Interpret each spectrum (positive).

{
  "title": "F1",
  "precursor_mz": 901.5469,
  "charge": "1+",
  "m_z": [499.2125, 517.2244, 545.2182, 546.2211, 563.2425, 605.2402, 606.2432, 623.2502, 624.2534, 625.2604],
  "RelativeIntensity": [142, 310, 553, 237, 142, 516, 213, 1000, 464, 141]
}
Main product ions: 623.2502 C35H35N4O7+, 605.2402 C35H33N4O6+, 563.2425 C36H35O6+, 545.2182 C33H29N4O4+. Likely formula C55H72N4O7 ([M+H]+, ion C55H73N4O7+). Likely class: Tetrapyrroles and derivatives. RT 6.6 min.
Structure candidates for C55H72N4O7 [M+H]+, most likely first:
  C=Cc1c(C)c2cc3nc(c4c5[nH]c(cc6nc(cc1[nH]2)C(C=O)=C6CC)c(C)c5C(=O)C4(O)C(=O)OC)C(CCC(=O)OCC=C(C)CCCC(C)CCCC(C)CCCC(C)C)C3C, p=25%
  other, p=75%

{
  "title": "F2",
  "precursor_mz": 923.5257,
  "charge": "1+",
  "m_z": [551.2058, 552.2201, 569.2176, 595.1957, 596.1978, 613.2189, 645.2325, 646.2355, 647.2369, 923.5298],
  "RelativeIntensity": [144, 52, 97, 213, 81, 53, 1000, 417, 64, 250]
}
Likely formula C55H72N4O7 ([M+Na]+, ion C55H72N4NaO7+). Likely class: Tetrapyrroles and derivatives. This ion alone may not settle the call. RT 6.6 min.

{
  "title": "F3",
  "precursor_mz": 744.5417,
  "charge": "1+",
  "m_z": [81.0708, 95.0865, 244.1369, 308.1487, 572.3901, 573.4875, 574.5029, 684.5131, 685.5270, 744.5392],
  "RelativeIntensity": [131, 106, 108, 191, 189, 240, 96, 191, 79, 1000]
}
Fragments with one fitting formula: 95.0865 C7H11+, 81.0708 C6H9+. RT 6.7 min.

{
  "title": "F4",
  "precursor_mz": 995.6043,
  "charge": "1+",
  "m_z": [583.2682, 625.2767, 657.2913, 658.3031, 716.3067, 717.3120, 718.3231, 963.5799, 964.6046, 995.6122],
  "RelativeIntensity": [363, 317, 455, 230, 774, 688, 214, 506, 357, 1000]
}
Neutral losses: CH4O to 963.5799. RT 6.7 min.

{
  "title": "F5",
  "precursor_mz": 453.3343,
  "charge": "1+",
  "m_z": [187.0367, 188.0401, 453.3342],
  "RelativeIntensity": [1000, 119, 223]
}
Tentative composition C28H46NaO3+. RT 6.6 min.
Structure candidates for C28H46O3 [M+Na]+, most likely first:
  Cc1c(O)cc2c(c1C=O)OC(C)(CCCC(C)CCCC(C)CCCC(C)C)CC2, p=11%
  Cc1cc(O)c(C=O)c2c1OC(C)(CCCC(C)CCCC(C)CCCC(C)C)CC2, p=10%
  CC(=O)c1c(O)ccc2c1OC(C)(CCCC(C)CCCC(C)CCCC(C)C)CC2, p=6%
  CC(=O)c1cc2c(cc1O)OC(C)(CCCC(C)CCCC(C)CCCC(C)C)CC2, p=4%
  other, p=69%

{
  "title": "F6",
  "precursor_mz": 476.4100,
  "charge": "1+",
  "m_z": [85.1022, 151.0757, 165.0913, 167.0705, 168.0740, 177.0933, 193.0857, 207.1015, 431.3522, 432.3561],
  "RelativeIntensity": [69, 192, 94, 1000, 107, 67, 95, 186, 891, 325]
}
Neutral losses: C2H7N to 431.3522. Fragments with one fitting formula: 85.1022 C6H13+. RT 6.6 min.

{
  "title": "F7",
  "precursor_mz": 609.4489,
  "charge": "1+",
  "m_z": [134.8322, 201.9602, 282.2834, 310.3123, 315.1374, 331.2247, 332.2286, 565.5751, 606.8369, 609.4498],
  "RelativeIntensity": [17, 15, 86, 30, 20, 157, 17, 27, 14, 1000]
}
Tentative composition C37H62NaO5+. This ion alone may not settle the call. RT 6.6 min.

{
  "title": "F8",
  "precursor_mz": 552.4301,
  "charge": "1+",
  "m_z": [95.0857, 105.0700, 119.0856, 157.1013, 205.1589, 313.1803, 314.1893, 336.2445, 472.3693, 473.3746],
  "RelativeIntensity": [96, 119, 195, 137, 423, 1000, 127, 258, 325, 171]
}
Fragments with one fitting formula: 157.1013 C12H13+, 119.0856 C9H11+, 105.0700 C8H9+. RT 6.6 min.

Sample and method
Sample origin: Zea mays with Bacillus subtilis
Mass spectrometer: Q-Exactive
Preparation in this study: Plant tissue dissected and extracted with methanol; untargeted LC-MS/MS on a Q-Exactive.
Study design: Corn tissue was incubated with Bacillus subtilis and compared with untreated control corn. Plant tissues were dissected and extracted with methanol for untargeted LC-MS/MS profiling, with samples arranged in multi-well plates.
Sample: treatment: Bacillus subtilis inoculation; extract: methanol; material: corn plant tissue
Data set: Corn-Bacillus Interaction V
Accession: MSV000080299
